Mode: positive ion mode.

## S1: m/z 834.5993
146.9825 9
184.0742 100
504.3448 10 C26H51NO6P+
577.5225 7
599.4973 9
649.5088 9
723.4879 10
782.5677 20 C44H81NO8P+ (loss of C4H4)
832.5819 11
834.5893 8
Ion C48H85NO8P+, likely [M+H]+ of C48H84NO8P; structure open. Class: Glycerophospholipids. Confidence 0.71. RT 8.7 min.

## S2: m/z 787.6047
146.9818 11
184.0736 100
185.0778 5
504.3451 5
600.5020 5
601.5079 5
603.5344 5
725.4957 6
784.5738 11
Composition C44H85NO8P+; not identified further. Class: Glycerophospholipids. The selected precursor is its M+1 isotope peak. Confidence 0.96. RT 9.0 min.

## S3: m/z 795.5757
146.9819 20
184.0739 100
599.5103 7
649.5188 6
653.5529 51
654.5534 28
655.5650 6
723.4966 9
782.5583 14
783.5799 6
Best ion formula, uncertain: C45H81NO8P+. Class: Glycerophospholipids. The selected precursor is its M+1 isotope peak. Confidence 0.83. RT 9.3 min.

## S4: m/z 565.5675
282.2793 83 C18H36NO+
283.2819 27
299.3047 20 C18H39N2O+
309.3244 18
310.3112 100 C20H40NO+
311.3117 20
327.3392 23
328.3390 8
563.3820 16
565.5665 10 C36H73N2O2+ (precursor)
Tentatively N-[2-(hexadecanoylamino)ethyl]octadecanamide, CCCCCCCCCCCCCCCCCC(=O)NCCNC(=O)CCCCCCCCCCCCCCC or a related isomer (C36H72N2O2, [M+H]+). Confidence 0.52. RT 12.7 min.
Structure candidates for C36H72N2O2 [M+H]+, most likely first: 0.42 N-[2-(hexadecanoylamino)ethyl]octadecanamide, CCCCCCCCCCCCCCCCCC(=O)NCCNC(=O)CCCCCCCCCCCCCCC; 0.58 other

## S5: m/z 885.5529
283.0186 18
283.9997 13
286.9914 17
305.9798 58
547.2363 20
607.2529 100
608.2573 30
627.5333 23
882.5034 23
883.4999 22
Best ion formula, uncertain: C55H73N4O6+. RT 10.3 min.

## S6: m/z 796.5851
146.9819 9
184.0732 68
358.3098 6 C24H40NO+
625.5118 4
655.5662 100 C43H75O4+
656.5687 50
657.5709 12
786.5974 4
Composition C45H83NO8P+; not identified further. Class: Glycerophospholipids. This scan alone may not settle the call. Confidence 0.96. RT 10.1 min.

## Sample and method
Mass spectrometer: maXis
Sample: a blank or control run
This injection: extract: ethanol; material: food; method: C18 RP-UPLC, Bruker maXis Impact QTOF
Project: ONR - Human Diet - QTOF
Accession: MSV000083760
